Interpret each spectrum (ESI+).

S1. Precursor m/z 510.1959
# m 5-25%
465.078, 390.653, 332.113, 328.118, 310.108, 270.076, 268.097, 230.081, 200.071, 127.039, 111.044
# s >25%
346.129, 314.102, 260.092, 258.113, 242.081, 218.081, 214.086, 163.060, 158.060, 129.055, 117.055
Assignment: Best ion formula, uncertain: C24H32NO11+. RT = 264 s.
Peak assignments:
- 111.044 = C6H7O2+
- 117.055 = C5H9O3+
- 127.039 = C6H7O3+
- 129.055 = C6H9O3+
- 158.060 = C10H8NO+
- 163.060 = C6H11O5+
- 200.071 = C12H10NO2+
- 214.086 = C13H12NO2+
- 218.081 = C12H12NO3+
- 230.081 = C13H12NO3+
- 242.081 = C14H12NO3+
- 258.113 = C15H16NO3+
- 260.092 = C14H14NO4+
- 268.097 = C16H14NO3+
- 270.076 = C15H12NO4+
- 314.102 = C17H16NO5+
- 328.118 = C18H18NO5+
- 332.113 = C17H18NO6+
- 346.129 = C18H20NO6+

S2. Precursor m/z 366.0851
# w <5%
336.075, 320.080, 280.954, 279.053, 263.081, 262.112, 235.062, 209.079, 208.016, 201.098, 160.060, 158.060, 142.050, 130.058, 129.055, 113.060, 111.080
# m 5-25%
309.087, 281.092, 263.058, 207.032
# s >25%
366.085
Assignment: Mass differences fit CH2O to 336.075, CH2O2 to 320.080. Fragments with one fitting formula: 142.050 C6H8NO3+, 129.055 C6H9O3+, 113.060 C6H9O2+, 111.080 C7H11O+. No formula scored well. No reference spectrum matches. RT = 268 s

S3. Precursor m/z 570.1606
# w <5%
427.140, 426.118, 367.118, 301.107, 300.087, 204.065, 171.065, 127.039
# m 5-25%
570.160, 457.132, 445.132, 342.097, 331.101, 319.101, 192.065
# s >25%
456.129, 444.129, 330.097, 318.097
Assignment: Formula candidates: C28H28NO12+, score 0.71. Assuming C28H28NO12+: assigned ions: 456.129 C23H22NO9+, 444.129 C22H22NO9+, 427.140 C23H23O8+, 342.097 C18H16NO6+, 330.097 C17H16NO6+, 318.097 C16H16NO6+, 204.065 C11H10NO3+, 192.065 C10H10NO3+. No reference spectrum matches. RT = 269 s

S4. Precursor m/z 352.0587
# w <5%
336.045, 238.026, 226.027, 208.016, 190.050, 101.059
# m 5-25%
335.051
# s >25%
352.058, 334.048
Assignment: Mass differences fit H2O to 334.048. Formula candidates: C15H15NO7P+, score 0.73; C16H15ClNO6+, score 0.17. If right, neutral C15H14NO7P, [M+H]+. Assuming C15H15NO7P+: assigned ions: 334.048 C15H13NO6P+, 238.026 C10H9NO4P+. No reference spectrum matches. RT = 273 s

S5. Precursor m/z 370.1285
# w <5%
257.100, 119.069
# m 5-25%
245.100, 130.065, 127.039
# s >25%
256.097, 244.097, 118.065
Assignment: Best ion formula, uncertain: C20H20NO6+. A better scan would help confirm this. RT = 274 s.
Peak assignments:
- 118.065 = C8H8N+
- 127.039 = C6H7O3+
- 130.065 = C9H8N+
- 244.097 = C14H14NO3+
- 256.097 = C15H14NO3+

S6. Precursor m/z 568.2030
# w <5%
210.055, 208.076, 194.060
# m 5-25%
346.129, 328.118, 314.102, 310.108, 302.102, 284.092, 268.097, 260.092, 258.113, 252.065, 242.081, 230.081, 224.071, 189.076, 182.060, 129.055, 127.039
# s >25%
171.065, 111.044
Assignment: C26H34NO13+; most likely C26H30O13 as [M+NH4]+. No structure assigned. RT = 276 s.
Peak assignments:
- 111.044 = C6H7O2+
- 127.039 = C6H7O3+
- 129.055 = C6H9O3+
- 171.065 = C8H11O4+
- 182.060 = C12H8NO+
- 189.076 = C8H13O5+
- 194.060 = C13H8NO+
- 208.076 = C14H10NO+
- 210.055 = C13H8NO2+
- 224.071 = C14H10NO2+
- 230.081 = C13H12NO3+
- 242.081 = C14H12NO3+
- 252.065 = C15H10NO3+
- 258.113 = C15H16NO3+
- 260.092 = C14H14NO4+
- 268.097 = C16H14NO3+
- 284.092 = C16H14NO4+
- 302.102 = C16H16NO5+
- 310.108 = C18H16NO4+
- 314.102 = C17H16NO5+
- 328.118 = C18H18NO5+
- 346.129 = C18H20NO6+

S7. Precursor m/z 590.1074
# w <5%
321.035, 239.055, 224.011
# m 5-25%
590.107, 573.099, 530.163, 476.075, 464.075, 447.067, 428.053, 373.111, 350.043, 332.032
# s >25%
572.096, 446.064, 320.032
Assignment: Mass differences fit H2O to 572.096, C6H10O5 to 428.053. No formula scored well. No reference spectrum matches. RT = 279 s

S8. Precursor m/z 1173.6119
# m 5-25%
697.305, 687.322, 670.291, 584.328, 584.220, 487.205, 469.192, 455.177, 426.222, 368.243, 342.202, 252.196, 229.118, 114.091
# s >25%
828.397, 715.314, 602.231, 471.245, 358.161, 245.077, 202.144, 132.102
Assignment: Fragments with one fitting formula: 132.102 C6H14NO2+, 114.091 C6H12NO+. No formula scored well. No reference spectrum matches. RT = 287 s

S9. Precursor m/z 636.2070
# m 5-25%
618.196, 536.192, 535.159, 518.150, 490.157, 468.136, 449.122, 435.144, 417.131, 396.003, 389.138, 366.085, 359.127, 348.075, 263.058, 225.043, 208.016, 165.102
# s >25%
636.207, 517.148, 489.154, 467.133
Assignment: Mass differences fit H2O to 618.196. Fragments with one fitting formula: 165.102 C9H13N2O+. Formula candidates: C25H38N3O14S+, score 0.11. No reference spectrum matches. RT = 290 s

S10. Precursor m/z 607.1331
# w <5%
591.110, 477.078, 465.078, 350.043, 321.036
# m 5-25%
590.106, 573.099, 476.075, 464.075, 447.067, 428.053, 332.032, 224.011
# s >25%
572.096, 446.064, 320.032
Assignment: Mass differences fit NH3 to 590.106, H2O + NH3 to 572.096. No formula scored well. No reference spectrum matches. RT = 292 s

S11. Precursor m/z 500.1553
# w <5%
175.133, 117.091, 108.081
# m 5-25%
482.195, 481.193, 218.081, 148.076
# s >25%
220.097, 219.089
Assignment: Formula candidates: C25H26NO10+, score 0.80. Assuming C25H26NO10+: fragments: 220.097 C12H14NO3+, 218.081 C12H12NO3+. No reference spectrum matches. RT = 297 s

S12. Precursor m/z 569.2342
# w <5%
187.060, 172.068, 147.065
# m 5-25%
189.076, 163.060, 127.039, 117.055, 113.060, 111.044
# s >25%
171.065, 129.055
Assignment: Best ion formula, uncertain: C26H37N2O12+. This ion alone may not settle the call. RT = 297 s.
Peak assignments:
- 111.044 = C6H7O2+
- 113.060 = C6H9O2+
- 117.055 = C5H9O3+
- 127.039 = C6H7O3+
- 129.055 = C6H9O3+
- 163.060 = C6H11O5+
- 171.065 = C8H11O4+
- 189.076 = C8H13O5+

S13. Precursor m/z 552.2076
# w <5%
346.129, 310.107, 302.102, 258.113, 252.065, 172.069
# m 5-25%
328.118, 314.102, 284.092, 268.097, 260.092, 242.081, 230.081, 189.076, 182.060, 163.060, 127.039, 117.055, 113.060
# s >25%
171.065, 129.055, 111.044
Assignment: Best ion formula, uncertain: C26H34NO12+. RT = 297 s.
Peak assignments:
- 111.044 = C6H7O2+
- 113.060 = C6H9O2+
- 117.055 = C5H9O3+
- 127.039 = C6H7O3+
- 129.055 = C6H9O3+
- 163.060 = C6H11O5+
- 171.065 = C8H11O4+
- 182.060 = C12H8NO+
- 189.076 = C8H13O5+
- 230.081 = C13H12NO3+
- 242.081 = C14H12NO3+
- 252.065 = C15H10NO3+
- 258.113 = C15H16NO3+
- 260.092 = C14H14NO4+
- 268.097 = C16H14NO3+
- 284.092 = C16H14NO4+
- 302.102 = C16H16NO5+
- 314.102 = C17H16NO5+
- 328.118 = C18H18NO5+
- 346.129 = C18H20NO6+

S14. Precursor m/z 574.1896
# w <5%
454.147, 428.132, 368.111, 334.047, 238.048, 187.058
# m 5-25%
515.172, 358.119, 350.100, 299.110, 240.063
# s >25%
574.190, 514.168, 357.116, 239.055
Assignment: Best ion formula, uncertain: C26H33NNaO12+. RT = 297 s.
Peak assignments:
- 239.055 = C11H11O6+
- 240.063 = C12H11NNaO3+
- 299.110 = C12H20NaO7+
- 350.100 = C18H17NNaO5+
- 357.116 = C14H22NaO9+
- 368.111 = C18H19NNaO6+
- 514.168 = C24H29NNaO10+ (loss of C2H4O2)
- 574.190 = C26H33NNaO12+ (precursor)

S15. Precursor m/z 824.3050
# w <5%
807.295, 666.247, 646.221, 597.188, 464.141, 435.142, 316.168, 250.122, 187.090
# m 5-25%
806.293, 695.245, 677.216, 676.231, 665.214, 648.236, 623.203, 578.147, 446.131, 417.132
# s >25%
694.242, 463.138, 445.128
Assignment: Best ion formula, uncertain: C40H47N7NaO9S+. RT = 298 s.
Peak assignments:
- 665.214 = C33H34N6NaO6S+
- 806.293 = C40H45N7NaO8S+ (loss of H2O)

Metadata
Species: Streptomyces sp.
MS platform: Q Exactive
This injection: material: culture extract; time: 14 days; method: C18 reversed phase, positive mode DDA, Q Exactive; extract: methanol; medium: ISP-2 agar
Title: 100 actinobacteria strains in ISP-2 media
